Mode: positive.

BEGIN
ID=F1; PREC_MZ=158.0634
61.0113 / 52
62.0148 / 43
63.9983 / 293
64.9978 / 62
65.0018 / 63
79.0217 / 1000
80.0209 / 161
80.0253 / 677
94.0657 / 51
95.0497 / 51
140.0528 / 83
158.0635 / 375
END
Tentative composition C7H12NOS+. The spectrum may be mixed. Retention time: 0.6 min. Collision energy 57.
Peak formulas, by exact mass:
- m/z 61.0113 C2H5S+ (C5H7NO lost)
- m/z 79.0217 C2H7OS+ (C5H5N lost)
- m/z 80.0253 C5H4O+•
- m/z 94.0657 C6H8N+ (CH4OS lost)
- m/z 95.0497 C6H7O+ (CH5NS lost)
- m/z 140.0528 C7H10NS+ (H2O lost)
- m/z 158.0635 C7H12NOS+ (precursor)

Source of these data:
MS platform: Thermo Q Exactive HF hybrid Orbitrap
Treatment: Dexchlorpheniraminemaleate
Dose: 20 µM
Medium: Brain Heart Infusion
Run type: medium control
Material: bacterial growth medium
Dataset: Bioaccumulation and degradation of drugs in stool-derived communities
